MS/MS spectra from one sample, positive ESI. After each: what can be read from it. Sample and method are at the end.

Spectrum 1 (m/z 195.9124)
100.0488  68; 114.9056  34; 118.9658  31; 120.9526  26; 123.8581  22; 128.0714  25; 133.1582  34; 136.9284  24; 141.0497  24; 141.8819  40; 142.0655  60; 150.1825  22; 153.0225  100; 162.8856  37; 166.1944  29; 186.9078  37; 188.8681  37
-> Precursor loses 3 H2O to 141.8819. Retention 0.1 min. Collision energy 15.

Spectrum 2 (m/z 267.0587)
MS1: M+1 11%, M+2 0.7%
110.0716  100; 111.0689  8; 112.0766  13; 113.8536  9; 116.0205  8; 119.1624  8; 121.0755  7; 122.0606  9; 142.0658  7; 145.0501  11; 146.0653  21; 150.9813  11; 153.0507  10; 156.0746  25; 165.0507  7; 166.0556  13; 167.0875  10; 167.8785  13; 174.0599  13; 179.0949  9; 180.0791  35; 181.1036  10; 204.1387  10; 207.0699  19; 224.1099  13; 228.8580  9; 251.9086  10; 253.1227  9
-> By mass alone: 142.0658 C10H8N+, 112.0766 C6H10NO+. Retention 0.9 min. Collision energy 15.

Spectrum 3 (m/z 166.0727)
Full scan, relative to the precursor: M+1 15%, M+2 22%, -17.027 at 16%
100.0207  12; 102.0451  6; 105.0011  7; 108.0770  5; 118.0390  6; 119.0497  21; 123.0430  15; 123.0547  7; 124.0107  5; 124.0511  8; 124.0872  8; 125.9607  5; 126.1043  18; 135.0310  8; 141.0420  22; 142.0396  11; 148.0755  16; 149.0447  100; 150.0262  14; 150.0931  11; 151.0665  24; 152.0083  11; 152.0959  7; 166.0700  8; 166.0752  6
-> The ion is C6H8N5O+. A better scan would help confirm this. Some main peaks are unassigned, so the spectrum may be mixed. Retention 1.1 min. Collision energy 15.

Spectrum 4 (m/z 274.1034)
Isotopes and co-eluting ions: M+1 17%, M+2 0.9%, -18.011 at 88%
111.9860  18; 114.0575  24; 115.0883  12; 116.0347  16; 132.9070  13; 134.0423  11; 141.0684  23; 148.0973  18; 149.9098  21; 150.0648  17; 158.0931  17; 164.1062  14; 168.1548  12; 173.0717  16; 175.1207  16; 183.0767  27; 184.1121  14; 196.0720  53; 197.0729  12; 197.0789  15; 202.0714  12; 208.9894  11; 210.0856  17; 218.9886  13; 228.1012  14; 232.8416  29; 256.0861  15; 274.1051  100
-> By mass alone: 148.0973 C6H14NO3+, 116.0347 C4H6NO3+. Retention 1.2 min. Collision energy 15.

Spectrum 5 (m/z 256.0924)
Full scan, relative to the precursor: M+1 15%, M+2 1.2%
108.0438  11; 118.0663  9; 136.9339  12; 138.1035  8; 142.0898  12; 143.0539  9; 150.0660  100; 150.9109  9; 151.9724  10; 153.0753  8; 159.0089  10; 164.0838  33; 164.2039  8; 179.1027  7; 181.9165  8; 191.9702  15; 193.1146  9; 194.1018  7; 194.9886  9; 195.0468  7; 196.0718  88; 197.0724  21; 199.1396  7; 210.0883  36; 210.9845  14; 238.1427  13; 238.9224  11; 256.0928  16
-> Precursor loses CH2O2 to 210.0883, C2H4O2 to 196.0718. By mass alone: 118.0663 C8H8N+. Ranked ion formulas (unconfirmed): C10H14N3O5+ (45% of fragment height). Retention 1.3 min. Collision energy 15.

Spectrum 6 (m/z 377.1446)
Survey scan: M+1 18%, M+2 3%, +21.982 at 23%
118.0643  5 = C8H8N+; 120.0809  3; 130.0665  4 = C9H8N+; 132.0824  3; 144.0796  5 = C10H10N+; 145.0768  2; 146.0619  14; 148.0826  3; 159.0927  7 = C10H11N2+; 170.0716  3; 172.0868  29 = C10H10N3+; 173.0891  3; 188.0698  8 = C11H10NO2+ loss of C6H11N3O4; 188.0739  8; 198.0664  30 = C11H8N3O+ loss of C6H13NO5; 199.0695  7; 200.0798  4; 204.1016  2; 229.9317  2; 243.0870  100; 244.0897  10; 259.2072  3; 267.0587  2; 304.1185  2; 329.9514  3; 359.1331  6 = C17H19N4O5+ loss of H2O; 370.0341  4; 377.1433  40 = C17H21N4O6+ precursor
-> Tentatively Riboflavin, Cc1cc2nc3c(=O)[nH]c(=O)nc-3n(CC(O)C(O)C(O)CO)c2cc1C (C17H20N4O6, [M+H]+). A better scan would help confirm this. Retention 2.3 min. Collision energy 15.
Chance of each structure for C17H20N4O6 [M+H]+: Riboflavin, Cc1cc2nc3c(=O)[nH]c(=O)nc-3n(CC(O)C(O)C(O)CO)c2cc1C, p=0.59; Cc1cc2nc(-c3nnco3)c(=O)n(CC(O)C(O)C(O)CO)c2cc1C, p=0.08; Cc1cc2nc3[nH]c(=O)n(CC(O)C(O)C(O)CO)c(=O)c3nc2cc1C, p=0.06; Cc1cc2nc3c(=O)[nH]c(=O)[nH]c3nc2cc1CCC(O)C(O)C(O)CO, p=0.04; Cc1cccc2c1nc1c(=O)n(C)c(=O)nc-1n2CC(O)C(O)C(O)CO, p=0.03; something else, p=0.20

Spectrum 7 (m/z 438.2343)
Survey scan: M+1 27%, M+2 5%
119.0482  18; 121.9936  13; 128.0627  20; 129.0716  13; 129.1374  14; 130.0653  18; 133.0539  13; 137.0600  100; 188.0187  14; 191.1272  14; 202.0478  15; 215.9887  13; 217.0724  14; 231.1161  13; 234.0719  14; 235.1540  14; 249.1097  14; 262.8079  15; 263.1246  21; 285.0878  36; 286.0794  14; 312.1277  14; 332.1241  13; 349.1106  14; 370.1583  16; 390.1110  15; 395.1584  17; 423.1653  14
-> Precursor loses C8H13NO5 to 235.1540. By mass alone: 130.0653 C9H8N+, 129.1374 C7H17N2+. Possible markers: 130.0653 (indole methylene). Retention 2.6 min. Collision energy 15.

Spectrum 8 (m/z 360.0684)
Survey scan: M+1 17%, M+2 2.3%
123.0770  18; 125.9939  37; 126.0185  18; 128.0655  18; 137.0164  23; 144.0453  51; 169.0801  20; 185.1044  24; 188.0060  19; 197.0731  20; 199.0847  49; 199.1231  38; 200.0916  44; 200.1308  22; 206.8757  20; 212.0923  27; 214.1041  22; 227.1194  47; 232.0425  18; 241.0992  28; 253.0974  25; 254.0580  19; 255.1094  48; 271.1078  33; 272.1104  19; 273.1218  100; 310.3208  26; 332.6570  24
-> By mass alone: 126.0185 C5H4NO3+. Retention 2.6 min. Collision energy 15.

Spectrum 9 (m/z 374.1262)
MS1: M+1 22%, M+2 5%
102.0914  92 = C5H12NO+; 103.0548  56 = C8H7+; 103.0948  81; 131.0951  75; 160.0632  69; 160.0752  60 = C10H10NO+; 164.0820  65; 170.1190  54 = C9H16NO2+; 177.0612  63; 182.0412  65; 183.0122  56 = C8H7O3S+ loss of C8H17NO4; 197.0208  60; 214.0489  60; 215.0742  65 = C10H15O3S+ loss of C6H9NO4; 217.9772  100 = C6H4NO6S+ loss of C10H20O; 219.1382  63 = C14H19O2+ loss of C2H5NO5S; 221.1324  60; 222.9495  58; 233.1673  67; 233.8841  56; 266.9885  77; 278.0815  58; 280.0934  62; 294.2025  73; 294.8026  58; 315.1701  81; 360.1322  58; 366.8880  73
-> Likely formula C16H23NO7S ([M+H]+, ion C16H24NO7S+). A better scan would help confirm this. Retention 2.8 min. Collision energy 15.
Chance of each structure for C16H23NO7S [M+H]+: O=C(CCCCc1ccc(O)c(OS(=O)(=O)O)c1)N1CCC(O)CC1, p=0.25; something else, p=0.75

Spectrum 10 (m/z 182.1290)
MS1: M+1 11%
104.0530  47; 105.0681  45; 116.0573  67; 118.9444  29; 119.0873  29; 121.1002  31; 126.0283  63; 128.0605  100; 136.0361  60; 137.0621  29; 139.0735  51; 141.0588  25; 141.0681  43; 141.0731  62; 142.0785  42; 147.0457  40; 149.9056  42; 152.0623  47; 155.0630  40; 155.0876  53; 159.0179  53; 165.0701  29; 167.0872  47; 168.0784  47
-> The ion is C9H16N3O+. A better scan would help confirm this. Some main peaks are unassigned, so the spectrum may be mixed. Retention 2.9 min. Collision energy 15.

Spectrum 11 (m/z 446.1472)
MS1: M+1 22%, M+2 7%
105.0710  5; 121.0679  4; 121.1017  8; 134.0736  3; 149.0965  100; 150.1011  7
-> By mass alone: 121.1017 C9H13+, 105.0710 C8H9+. Retention 3.1 min. Collision energy 15.

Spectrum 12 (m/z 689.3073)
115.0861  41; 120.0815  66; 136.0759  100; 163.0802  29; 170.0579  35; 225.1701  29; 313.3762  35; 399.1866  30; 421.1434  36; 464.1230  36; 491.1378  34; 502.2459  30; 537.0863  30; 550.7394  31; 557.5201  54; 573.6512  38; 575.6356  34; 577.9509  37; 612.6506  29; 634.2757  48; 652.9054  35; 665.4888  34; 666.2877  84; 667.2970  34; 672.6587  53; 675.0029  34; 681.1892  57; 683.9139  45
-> By mass alone: 120.0815 C8H10N+, 115.0861 C5H11N2O+. Possible markers: 120.0815 (phenylalanine immonium). The spectrum may be mixed. Retention 3.2 min. Collision energy 15.

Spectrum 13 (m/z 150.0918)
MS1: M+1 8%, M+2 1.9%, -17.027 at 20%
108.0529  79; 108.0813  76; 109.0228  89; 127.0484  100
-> Tentative composition C9H12NO+. A better scan would help confirm this. Some main peaks are unassigned, so the spectrum may be mixed. Retention 3.3 min. Collision energy 15.

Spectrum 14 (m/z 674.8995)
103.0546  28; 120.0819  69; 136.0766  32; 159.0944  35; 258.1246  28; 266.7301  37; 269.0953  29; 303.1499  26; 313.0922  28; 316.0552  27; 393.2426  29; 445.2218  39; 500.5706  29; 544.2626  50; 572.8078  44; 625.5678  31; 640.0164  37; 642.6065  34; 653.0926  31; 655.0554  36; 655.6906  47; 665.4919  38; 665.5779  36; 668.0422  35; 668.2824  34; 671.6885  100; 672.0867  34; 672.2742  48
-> By mass alone: 120.0819 C8H10N+, 103.0546 C8H7+. Possible markers: 120.0819 (phenylalanine immonium). The spectrum may be mixed. Retention 3.4 min. Collision energy 15.

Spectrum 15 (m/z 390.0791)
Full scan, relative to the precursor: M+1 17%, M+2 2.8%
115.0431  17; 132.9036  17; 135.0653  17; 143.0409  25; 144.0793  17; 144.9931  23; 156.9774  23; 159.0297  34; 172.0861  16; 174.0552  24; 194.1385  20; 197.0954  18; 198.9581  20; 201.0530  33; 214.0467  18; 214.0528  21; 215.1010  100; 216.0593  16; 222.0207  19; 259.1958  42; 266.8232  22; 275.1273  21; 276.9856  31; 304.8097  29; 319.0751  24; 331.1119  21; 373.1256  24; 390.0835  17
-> Precursor loses C6H8O6 to 214.0467. Retention 4.6 min. Collision energy 15.

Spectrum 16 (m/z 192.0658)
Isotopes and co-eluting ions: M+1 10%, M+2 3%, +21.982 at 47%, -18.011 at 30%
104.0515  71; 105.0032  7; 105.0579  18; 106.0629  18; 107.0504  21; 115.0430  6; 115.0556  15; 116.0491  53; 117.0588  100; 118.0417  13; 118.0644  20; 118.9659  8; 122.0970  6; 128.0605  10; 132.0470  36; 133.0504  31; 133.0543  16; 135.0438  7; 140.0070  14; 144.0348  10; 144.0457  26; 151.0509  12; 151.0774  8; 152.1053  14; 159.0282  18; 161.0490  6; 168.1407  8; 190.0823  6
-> The ion is C10H10NO3+. A better scan would help confirm this. Retention 4.6 min. Collision energy 15.

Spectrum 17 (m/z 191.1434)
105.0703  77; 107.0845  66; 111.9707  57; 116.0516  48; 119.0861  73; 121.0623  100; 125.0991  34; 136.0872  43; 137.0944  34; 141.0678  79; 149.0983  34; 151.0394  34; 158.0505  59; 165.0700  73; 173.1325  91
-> Tentative composition C13H19O+. Some main peaks are unassigned, so the spectrum may be mixed. The spectrum may be mixed. Retention 4.9 min. Collision energy 15.

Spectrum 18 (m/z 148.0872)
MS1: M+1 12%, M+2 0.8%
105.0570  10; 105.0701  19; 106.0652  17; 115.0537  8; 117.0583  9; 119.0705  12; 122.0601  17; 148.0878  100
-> Tentative composition C8H10N3+. Retention 5.2 min. Collision energy 15.

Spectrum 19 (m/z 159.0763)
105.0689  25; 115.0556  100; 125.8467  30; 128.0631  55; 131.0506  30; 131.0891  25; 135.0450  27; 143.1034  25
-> Tentative composition C6H11N2O3+. Some main peaks are unassigned, so the spectrum may be mixed. The spectrum may be mixed. Retention 5.7 min. Collision energy 15.

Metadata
Instrument: Waters SYNAPT G2-S
